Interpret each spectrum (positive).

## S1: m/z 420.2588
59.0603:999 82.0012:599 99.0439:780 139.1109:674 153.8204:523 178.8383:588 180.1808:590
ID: Tentative composition C20H38NO8+. A better scan would help confirm this. Some main peaks are unassigned, so the spectrum may be mixed. RT = 368 s Energy setting: 30.

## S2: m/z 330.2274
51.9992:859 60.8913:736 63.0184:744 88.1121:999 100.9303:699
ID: Tentative composition C17H32NO5+. Some main peaks are unassigned, so the spectrum may be mixed. The spectrum may be mixed. RT = 367 s Energy setting: 30.

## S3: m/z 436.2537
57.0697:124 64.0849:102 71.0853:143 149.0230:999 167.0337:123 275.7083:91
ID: Small ions: 71.0853 C5H11+, 57.0697 C4H9+. No confident formula. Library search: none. The spectrum may be mixed. RT = 368 s Energy setting: 30.

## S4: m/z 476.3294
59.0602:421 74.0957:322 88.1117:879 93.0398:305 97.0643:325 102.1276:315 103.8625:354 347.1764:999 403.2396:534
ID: Tentative composition C28H47NO3P+. This ion alone may not settle the call. The spectrum may be mixed. RT = 368 s Energy setting: 30.
Fragment ions: 403.2396 = C24H36O3P+ (C4H11N lost) | 347.1764 = C20H28O3P+ | 102.1276 = C6H16N+ | 88.1117 = C5H14N+ | 74.0957 = C4H12N+

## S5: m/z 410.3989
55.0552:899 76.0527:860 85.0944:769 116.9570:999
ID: Tentative composition C26H52NO2+. A better scan would help confirm this. Some main peaks are unassigned, so the spectrum may be mixed. The spectrum may be mixed. RT = 368 s Energy setting: 30.

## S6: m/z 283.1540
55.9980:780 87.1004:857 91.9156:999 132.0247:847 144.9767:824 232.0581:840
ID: Tentative composition C15H23O5+. This ion alone may not settle the call. Some main peaks are unassigned, so the spectrum may be mixed. The spectrum may be mixed. RT = 369 s Energy setting: 30.

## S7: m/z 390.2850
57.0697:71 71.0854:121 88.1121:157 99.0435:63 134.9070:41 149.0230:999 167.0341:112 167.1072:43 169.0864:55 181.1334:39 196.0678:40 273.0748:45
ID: Tentative composition C20H40NO6+. This ion alone may not settle the call. The spectrum may be mixed. RT = 367 s Energy setting: 30.
Fragment ions: 169.0864 = C9H13O3+ | 167.1072 = C10H15O2+ | 167.0341 = C8H7O4+ | 149.0230 = C8H5O3+ | 99.0435 = C5H7O2+ | 88.1121 = C5H14N+ | 71.0854 = C5H11+ | 57.0697 = C4H9+

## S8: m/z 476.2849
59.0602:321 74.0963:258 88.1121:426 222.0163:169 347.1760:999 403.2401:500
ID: Small ions: 88.1121 C5H14N+, 74.0963 C4H12N+, 59.0602 C2H7N2+. No confident formula. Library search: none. The spectrum may be mixed. RT = 367 s Energy setting: 30.

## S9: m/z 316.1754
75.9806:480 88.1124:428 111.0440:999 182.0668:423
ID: Tentative composition C15H26NO6+. A better scan would help confirm this. The spectrum may be mixed. RT = 367 s Energy setting: 30.
Fragment ions: 111.0440 = C6H7O2+ | 88.1124 = C5H14N+

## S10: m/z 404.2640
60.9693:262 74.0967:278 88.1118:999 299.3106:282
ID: Tentative composition C20H38NO7+. A better scan would help confirm this. RT = 368 s Energy setting: 30.
Fragment ions: 88.1118 = C5H14N+ | 74.0967 = C4H12N+

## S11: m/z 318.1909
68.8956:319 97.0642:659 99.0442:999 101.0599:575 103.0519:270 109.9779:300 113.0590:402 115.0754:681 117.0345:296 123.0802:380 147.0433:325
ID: Tentative composition C15H28NO6+. RT = 368 s Energy setting: 30.
Fragment ions: 147.0433 = C9H7O2+ | 123.0802 = C8H11O+ | 115.0754 = C6H11O2+ | 113.0590 = C6H9O2+ | 101.0599 = C5H9O2+ | 99.0442 = C5H7O2+ | 97.0642 = C6H9O+

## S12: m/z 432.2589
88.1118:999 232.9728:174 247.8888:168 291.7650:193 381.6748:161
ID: Small ions: 88.1118 C5H14N+. No confident formula. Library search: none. The spectrum may be mixed. RT = 368 s Energy setting: 30.

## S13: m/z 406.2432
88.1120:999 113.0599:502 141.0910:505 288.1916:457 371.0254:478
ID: Tentative composition C19H36NO8+. A better scan would help confirm this. RT = 368 s Energy setting: 30.
Fragment ions: 141.0910 = C8H13O2+ | 113.0599 = C6H9O2+ | 88.1120 = C5H14N+

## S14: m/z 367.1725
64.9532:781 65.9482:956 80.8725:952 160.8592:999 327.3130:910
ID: Composition C17H28NaO7+; not identified further. This ion alone may not settle the call. Some main peaks are unassigned, so the spectrum may be mixed. The spectrum may be mixed. RT = 369 s Energy setting: 30.

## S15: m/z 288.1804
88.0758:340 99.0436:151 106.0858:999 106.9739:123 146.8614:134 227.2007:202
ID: Composition C14H26NO5+; not identified further. A better scan would help confirm this. The spectrum may be mixed. RT = 368 s Energy setting: 30.
Fragment ions: 106.0858 = C4H12NO2+ | 99.0436 = C5H7O2+ | 88.0758 = C4H10NO+

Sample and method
Organism: Caenorhabditis elegans
Acquired on: Thermo Orbitrap ID-X Tribrid
Time: day 1 adult
Medium: NGM plates with OP50, 51 mM NaCl
Genotype: osm-8(dr170) mutant
Method: positive mode lipidomics, C18
Material: whole worms (day 1 adults)
Sample: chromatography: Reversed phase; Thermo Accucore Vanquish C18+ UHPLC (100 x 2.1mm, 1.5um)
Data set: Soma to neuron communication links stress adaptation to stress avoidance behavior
